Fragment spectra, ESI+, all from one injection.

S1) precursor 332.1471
105.0379(13)
149.0149(4)
149.0591(100) "C9H9O2+"
150.0632(13)
172.0422(4)
295.1897(6)
315.1207(10) "C18H19O5+"
Assignment: Tentative composition C18H22NO5+. This scan alone may not settle the call. RT 5.8 min.

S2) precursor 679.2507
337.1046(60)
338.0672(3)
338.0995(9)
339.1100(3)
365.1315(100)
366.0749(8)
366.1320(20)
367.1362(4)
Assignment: Ion C38H40NaO10+, likely [2M+Na]+ of C19H20O5; structure open. Another ion of the same compound would help confirm this. RT 5.5 min.

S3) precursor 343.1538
105.0046(11)
105.0324(27) "C7H5O+"
163.0116(3)
163.0765(100) "C10H11O2+"
163.1638(6)
164.0424(4)
164.0791(12)
289.1716(3)
313.2032(4)
325.2425(11)
326.0229(6)
327.1284(4)
331.2223(4)
341.2043(4)
Assignment: Tentatively Di(propylene glycol) dibenzoate, CC(COCC(C)OC(=O)c1ccccc1)OC(=O)c1ccccc1 (C20H22O5, [M+H]+). This scan alone may not settle the call. RT 4.8 min.
Candidates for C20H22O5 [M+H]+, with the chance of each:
- Di(propylene glycol) dibenzoate, CC(COCC(C)OC(=O)c1ccccc1)OC(=O)c1ccccc1 0.52
- 2-(2-benzoyloxypropoxy)propyl benzoate, CC(COC(=O)c1ccccc1)OCC(C)OC(=O)c1ccccc1 0.07
- 3-(3-benzoyloxypropoxy)propyl benzoate, O=C(OCCCOCCCOC(=O)c1ccccc1)c1ccccc1 0.06
- something else 0.35

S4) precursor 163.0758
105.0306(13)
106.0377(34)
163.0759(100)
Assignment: Composition C10H11O2+; not identified further. This scan alone may not settle the call. RT 5.4 min.

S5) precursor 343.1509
105.0350(36) "C7H5O+"
161.9844(4)
163.0746(100) "C10H11O2+"
164.0807(22)
198.1651(5)
287.0137(5)
309.2089(4)
326.2494(4)
341.2514(5)
Assignment: Tentatively Di(propylene glycol) dibenzoate, CC(COCC(C)OC(=O)c1ccccc1)OC(=O)c1ccccc1 or a related isomer (C20H22O5, [M+H]+). This scan alone may not settle the call. RT 5.4 min.
Candidates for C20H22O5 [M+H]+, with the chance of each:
- Di(propylene glycol) dibenzoate, CC(COCC(C)OC(=O)c1ccccc1)OC(=O)c1ccccc1 0.38
- 2-(2-benzoyloxypropoxy)propyl benzoate, CC(COC(=O)c1ccccc1)OCC(C)OC(=O)c1ccccc1 0.18
- 3-(3-benzoyloxypropoxy)propyl benzoate, O=C(OCCCOCCCOC(=O)c1ccccc1)c1ccccc1 0.08
- something else 0.36

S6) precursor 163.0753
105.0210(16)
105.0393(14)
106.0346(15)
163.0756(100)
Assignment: Composition C10H11O2+; not identified further. This scan alone may not settle the call. RT 5.4 min.

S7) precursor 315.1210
105.0347(14) "C7H5O+ benzoyl"
149.0598(100) "C9H9O2+ (*CCOC(=O)c1ccccc1)"
150.0611(11)
Assignment: Likely Diethylene glycol dibenzoate, O=C(OCCOCCOC(=O)c1ccccc1)c1ccccc1 (C18H18O5, [M+H]+). RT 5.2 min.
Candidates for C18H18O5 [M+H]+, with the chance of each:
- Diethylene glycol dibenzoate, O=C(OCCOCCOC(=O)c1ccccc1)c1ccccc1 0.84
- something else 0.16

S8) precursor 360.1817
105.0284(16)
125.0957(5) "C8H13O+"
163.0329(9)
163.0767(100) "C10H11O2+"
164.0768(14)
279.1624(4)
299.2874(7)
304.1245(5)
338.1838(4)
339.1552(3)
343.1756(5)
Assignment: Likely Di(propylene glycol) dibenzoate, CC(COCC(C)OC(=O)c1ccccc1)OC(=O)c1ccccc1 or a close isomer (C20H22O5, [M+NH4]+). This scan alone may not settle the call. RT 4.7 min.
Candidates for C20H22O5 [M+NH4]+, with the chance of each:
- Di(propylene glycol) dibenzoate, CC(COCC(C)OC(=O)c1ccccc1)OC(=O)c1ccccc1 0.35
- 2-(2-benzoyloxypropoxy)propyl benzoate, CC(COC(=O)c1ccccc1)OCC(C)OC(=O)c1ccccc1 0.11
- 3-(2-benzoyloxypropoxy)propyl benzoate, CC(COCCCOC(=O)c1ccccc1)OC(=O)c1ccccc1 0.03
- something else 0.51

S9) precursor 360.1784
105.0302(18)
162.8705(4)
163.0186(4)
163.0383(15) "C9H7O3+"
163.0766(100) "C10H11O2+"
164.0541(10) "C5H10NO5+"
164.0822(11)
241.1498(4)
257.1861(5)
285.1518(6) "C18H21O3+"
343.1396(6)
343.1587(6)
Assignment: Tentatively Di(propylene glycol) dibenzoate, CC(COCC(C)OC(=O)c1ccccc1)OC(=O)c1ccccc1 (C20H22O5, [M+NH4]+). Likely class: Benzene and substituted derivatives. RT 5.3 min.
Candidates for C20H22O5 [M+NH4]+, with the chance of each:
- Di(propylene glycol) dibenzoate, CC(COCC(C)OC(=O)c1ccccc1)OC(=O)c1ccccc1 0.60
- 2-(2-benzoyloxypropoxy)propyl benzoate, CC(COC(=O)c1ccccc1)OCC(C)OC(=O)c1ccccc1 0.14
- 2-(1-benzoyloxypropan-2-yloxy)propyl benzoate, CC(COC(=O)c1ccccc1)OC(C)COC(=O)c1ccccc1 0.06
- 3-(3-benzoyloxypropoxy)propyl benzoate, O=C(OCCCOCCCOC(=O)c1ccccc1)c1ccccc1 0.04
- something else 0.16

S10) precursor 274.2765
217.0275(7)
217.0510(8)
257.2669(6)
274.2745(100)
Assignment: Composition C16H36NO2+; not identified further. This scan alone may not settle the call. RT 4.7 min.

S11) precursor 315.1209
105.0338(11) "C7H5O+ benzoyl"
149.0276(12)
149.0597(100) "C9H9O2+ (*CCOC(=O)c1ccccc1)"
150.0637(11)
Assignment: Likely Diethylene glycol dibenzoate, O=C(OCCOCCOC(=O)c1ccccc1)c1ccccc1 (C18H18O5, [M+H]+). This scan alone may not settle the call. RT 4.7 min.
Candidates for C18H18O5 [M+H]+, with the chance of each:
- Diethylene glycol dibenzoate, O=C(OCCOCCOC(=O)c1ccccc1)c1ccccc1 0.87
- something else 0.13

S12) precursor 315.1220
105.0350(11) "C7H5O+ benzoyl"
149.0614(100) "C9H9O2+ (*CCOC(=O)c1ccccc1)"
150.0647(12)
Assignment: Likely Diethylene glycol dibenzoate, O=C(OCCOCCOC(=O)c1ccccc1)c1ccccc1 (C18H18O5, [M+H]+). This scan alone may not settle the call. RT 5.7 min.
Candidates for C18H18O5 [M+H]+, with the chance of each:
- Diethylene glycol dibenzoate, O=C(OCCOCCOC(=O)c1ccccc1)c1ccccc1 0.81
- something else 0.19

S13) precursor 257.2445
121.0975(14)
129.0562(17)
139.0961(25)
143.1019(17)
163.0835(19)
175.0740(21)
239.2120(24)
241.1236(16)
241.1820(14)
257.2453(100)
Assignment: Tentative composition C16H33O2+. This scan alone may not settle the call. Some main peaks are unassigned, so the spectrum may be mixed. RT 4.6 min.

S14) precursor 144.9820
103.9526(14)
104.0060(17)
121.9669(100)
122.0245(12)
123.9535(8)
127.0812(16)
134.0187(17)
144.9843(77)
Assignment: Likely inorganic or metal-containing ion. RT 4.5 min.

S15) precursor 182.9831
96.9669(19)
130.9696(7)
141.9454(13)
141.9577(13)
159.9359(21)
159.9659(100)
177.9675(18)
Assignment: Likely inorganic or metal-containing ion. RT 4.8 min.

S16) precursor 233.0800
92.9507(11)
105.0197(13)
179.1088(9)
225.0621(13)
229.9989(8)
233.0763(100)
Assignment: Tentative composition C11H14NaO4+. Another ion of the same compound would help confirm this. RT 5.7 min.

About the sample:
MS platform: maXis
Sample: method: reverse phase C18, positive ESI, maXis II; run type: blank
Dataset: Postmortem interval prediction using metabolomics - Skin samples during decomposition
